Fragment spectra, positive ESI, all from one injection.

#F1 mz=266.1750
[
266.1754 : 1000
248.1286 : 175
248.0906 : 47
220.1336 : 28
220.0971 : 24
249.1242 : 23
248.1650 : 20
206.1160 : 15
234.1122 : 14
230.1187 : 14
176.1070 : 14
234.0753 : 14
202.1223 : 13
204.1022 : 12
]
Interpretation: Unknown. RT 161 s.

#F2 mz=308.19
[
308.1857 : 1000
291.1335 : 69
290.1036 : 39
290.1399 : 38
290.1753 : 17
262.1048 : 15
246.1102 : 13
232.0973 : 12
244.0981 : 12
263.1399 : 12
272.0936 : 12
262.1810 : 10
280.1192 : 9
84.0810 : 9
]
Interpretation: Small ions: 84.0810 C5H10N+. RT 161 s.

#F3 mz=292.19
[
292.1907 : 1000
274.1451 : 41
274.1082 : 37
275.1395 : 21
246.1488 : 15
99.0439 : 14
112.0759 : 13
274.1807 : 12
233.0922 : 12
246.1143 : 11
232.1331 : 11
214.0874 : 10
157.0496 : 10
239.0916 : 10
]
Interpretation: Small ions: 112.0759 C6H10NO+, 99.0439 C5H7O2+. RT 161 s.

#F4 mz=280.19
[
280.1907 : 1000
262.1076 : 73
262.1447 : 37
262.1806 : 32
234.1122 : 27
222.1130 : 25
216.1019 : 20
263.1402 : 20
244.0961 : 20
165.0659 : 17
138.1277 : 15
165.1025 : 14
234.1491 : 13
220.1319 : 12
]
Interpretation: Small ions: 138.1277 C9H16N+. RT 162 s.

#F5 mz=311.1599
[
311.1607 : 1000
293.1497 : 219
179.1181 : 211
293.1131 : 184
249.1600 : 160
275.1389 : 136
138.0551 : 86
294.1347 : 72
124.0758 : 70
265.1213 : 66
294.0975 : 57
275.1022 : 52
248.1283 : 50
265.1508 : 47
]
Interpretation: Small ions: 138.0551 C7H8NO2+, 124.0758 C7H10NO+. RT 163 s.

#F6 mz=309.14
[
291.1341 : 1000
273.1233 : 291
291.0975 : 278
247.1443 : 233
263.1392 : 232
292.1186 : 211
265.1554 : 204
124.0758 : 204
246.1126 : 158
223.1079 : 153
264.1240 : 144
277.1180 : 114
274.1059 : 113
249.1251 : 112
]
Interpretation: Likely metal adduct ion. (p = 0.69). RT 163 s.

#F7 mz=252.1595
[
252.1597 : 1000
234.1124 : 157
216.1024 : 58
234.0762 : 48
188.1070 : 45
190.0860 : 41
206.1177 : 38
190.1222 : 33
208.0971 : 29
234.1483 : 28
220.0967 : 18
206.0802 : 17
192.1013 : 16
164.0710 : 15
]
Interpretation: No annotation. RT 164 s.

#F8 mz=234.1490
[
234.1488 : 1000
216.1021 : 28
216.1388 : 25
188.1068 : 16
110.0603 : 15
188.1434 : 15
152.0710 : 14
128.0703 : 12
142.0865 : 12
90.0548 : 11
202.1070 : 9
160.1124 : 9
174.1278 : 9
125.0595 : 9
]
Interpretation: Small ions: 174.1278 C12H16N+, 160.1124 C11H14N+, 152.0710 C8H10NO2+, 142.0865 C7H12NO2+, 125.0595 C7H9O2+, 110.0603 C6H8NO+, 90.0548 C3H8NO2+. RT 165 s.

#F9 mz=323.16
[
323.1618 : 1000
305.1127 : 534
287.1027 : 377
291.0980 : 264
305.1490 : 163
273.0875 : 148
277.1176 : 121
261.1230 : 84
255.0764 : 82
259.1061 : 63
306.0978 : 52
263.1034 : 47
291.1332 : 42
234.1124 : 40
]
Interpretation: Not annotated. RT 167 s.

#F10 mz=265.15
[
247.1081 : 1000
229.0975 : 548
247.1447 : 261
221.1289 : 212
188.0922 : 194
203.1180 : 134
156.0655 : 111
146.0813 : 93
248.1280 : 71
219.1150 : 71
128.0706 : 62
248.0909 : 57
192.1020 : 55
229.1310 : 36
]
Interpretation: Small ions: 146.0813 C6H12NO3+, 128.0706 C6H10NO2+. RT 168 s.

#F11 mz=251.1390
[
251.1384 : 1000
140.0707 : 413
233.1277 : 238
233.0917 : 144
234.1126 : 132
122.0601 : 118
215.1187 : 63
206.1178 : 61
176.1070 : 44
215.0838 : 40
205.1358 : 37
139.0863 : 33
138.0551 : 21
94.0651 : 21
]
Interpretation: Small ions: 140.0707 C7H10NO2+, 139.0863 C7H11N2O+, 138.0551 C7H8NO2+, 122.0601 C7H8NO+, 94.0651 C6H8N+. RT 168 s.

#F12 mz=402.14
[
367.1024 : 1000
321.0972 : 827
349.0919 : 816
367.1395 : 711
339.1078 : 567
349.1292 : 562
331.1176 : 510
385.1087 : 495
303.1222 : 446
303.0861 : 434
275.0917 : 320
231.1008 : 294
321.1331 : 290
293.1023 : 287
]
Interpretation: No confident match or formula. RT 169 s.

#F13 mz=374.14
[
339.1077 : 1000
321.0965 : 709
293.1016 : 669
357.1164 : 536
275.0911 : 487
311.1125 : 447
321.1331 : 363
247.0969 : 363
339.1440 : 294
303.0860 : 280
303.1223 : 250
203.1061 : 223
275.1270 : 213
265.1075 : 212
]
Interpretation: Probably not a sample metabolite as such: calcium adduct ion, CaC16H29NO4Cl+. (p = 0.71). RT 170 s.

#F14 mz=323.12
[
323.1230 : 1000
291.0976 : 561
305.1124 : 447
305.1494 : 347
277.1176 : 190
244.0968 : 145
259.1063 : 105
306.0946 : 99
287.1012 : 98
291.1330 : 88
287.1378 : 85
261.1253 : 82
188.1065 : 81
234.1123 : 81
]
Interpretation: No confident match or formula. RT 170 s.

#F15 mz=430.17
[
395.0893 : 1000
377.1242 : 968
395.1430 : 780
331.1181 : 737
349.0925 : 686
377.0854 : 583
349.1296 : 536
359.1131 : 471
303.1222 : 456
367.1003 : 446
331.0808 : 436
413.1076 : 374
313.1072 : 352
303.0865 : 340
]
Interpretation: Not annotated. RT 171 s.

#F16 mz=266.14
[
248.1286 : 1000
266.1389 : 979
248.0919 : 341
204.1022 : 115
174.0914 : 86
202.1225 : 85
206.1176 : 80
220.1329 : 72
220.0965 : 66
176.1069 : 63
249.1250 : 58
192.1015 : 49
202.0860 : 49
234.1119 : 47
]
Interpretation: Probably not a sample metabolite as such: calcium adduct ion, CaC11H25NO2Na+. (p = 0.70). RT 171 s.

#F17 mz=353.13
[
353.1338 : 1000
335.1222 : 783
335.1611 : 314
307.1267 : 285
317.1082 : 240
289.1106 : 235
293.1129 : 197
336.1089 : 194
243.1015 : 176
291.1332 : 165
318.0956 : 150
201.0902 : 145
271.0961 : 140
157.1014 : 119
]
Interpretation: Likely metal adduct ion. (p = 0.63). RT 171 s.

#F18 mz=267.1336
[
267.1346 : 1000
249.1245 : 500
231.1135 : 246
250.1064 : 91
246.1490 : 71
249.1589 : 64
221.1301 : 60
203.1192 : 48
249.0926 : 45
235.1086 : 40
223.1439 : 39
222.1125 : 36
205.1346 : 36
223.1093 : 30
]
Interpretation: No confident match or formula. RT 172 s.

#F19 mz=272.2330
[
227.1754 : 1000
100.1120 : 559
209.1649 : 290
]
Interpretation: Small ions: 100.1120 C6H14N+. RT 172 s.

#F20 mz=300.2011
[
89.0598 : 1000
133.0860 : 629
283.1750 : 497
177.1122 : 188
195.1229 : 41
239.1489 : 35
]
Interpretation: Small ions: 89.0598 C4H9O2+. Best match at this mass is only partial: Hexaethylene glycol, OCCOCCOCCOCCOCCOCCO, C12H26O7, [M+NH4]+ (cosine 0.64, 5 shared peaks). RT 173 s.

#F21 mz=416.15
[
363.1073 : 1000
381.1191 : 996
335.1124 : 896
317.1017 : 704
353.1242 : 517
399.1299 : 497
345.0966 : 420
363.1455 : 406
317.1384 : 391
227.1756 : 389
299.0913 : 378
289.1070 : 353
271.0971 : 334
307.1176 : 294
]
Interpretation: Not annotated. RT 173 s.

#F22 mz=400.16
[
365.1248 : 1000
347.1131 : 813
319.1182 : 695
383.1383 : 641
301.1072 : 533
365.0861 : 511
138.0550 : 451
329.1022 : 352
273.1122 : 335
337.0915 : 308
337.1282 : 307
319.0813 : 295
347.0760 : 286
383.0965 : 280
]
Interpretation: Small ions: 138.0550 C7H8NO2+. RT 175 s.

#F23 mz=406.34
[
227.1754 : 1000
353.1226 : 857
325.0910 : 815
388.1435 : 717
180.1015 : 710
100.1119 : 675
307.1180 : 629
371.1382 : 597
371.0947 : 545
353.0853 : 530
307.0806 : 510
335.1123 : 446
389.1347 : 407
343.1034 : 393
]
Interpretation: Small ions: 100.1119 C6H14N+. RT 176 s.

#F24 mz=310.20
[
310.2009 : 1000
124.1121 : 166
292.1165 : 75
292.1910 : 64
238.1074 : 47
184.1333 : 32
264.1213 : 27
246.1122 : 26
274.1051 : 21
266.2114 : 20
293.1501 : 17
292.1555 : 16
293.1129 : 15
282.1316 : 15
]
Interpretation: Small ions: 124.1121 C8H14N+. RT 176 s.

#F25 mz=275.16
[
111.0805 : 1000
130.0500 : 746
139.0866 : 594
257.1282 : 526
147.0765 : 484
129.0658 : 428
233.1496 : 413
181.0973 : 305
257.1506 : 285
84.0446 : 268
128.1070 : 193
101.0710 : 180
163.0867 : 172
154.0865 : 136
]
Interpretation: Small ions: 154.0865 C8H12NO2+, 147.0765 C5H11N2O3+, 139.0866 C7H11N2O+, 130.0500 C5H8NO3+, 129.0658 C5H9N2O2+, 128.1070 C7H14NO+, 111.0805 C7H11O+, 101.0710 C4H9N2O+, 84.0446 C4H6NO+. RT 178 s.

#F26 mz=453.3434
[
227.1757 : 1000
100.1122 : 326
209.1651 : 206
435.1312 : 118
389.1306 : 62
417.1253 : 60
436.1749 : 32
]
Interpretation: Possibly a dimer of the ion at 227.1757. Small ions: 100.1122 C6H14N+. RT 179 s.

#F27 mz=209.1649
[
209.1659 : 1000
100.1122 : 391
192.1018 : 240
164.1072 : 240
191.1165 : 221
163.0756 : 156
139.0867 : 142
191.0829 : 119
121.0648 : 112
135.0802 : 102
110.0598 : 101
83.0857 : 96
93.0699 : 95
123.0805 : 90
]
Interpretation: Small ions: 164.1072 C10H14NO+, 139.0867 C7H11N2O+, 135.0802 C9H11O+, 123.0805 C8H11O+, 121.0648 C8H9O+, 110.0598 C6H8NO+, 100.1122 C6H14N+, 93.0699 C7H9+, 83.0857 C6H11+. RT 179 s.

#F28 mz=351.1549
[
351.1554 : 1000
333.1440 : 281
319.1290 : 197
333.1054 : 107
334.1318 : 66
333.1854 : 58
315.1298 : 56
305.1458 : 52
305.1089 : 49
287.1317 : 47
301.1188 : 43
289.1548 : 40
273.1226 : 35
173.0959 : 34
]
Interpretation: No confident match or formula. RT 180 s.

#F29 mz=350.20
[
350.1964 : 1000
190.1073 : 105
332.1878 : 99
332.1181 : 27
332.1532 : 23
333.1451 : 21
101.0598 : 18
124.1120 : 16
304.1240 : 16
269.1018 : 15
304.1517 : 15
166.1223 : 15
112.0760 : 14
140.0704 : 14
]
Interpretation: Small ions: 140.0704 C7H10NO2+, 124.1120 C8H14N+, 112.0760 C6H10NO+, 101.0598 C5H9O2+. RT 181 s.

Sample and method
Source given for the study: environmental samples
Instrument: Q Exactive
Study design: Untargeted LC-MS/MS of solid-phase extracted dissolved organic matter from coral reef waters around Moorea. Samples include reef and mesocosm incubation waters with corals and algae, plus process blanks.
Extract: solid-phase extraction (PPL)
Setting: coral reef, Moorea
Material: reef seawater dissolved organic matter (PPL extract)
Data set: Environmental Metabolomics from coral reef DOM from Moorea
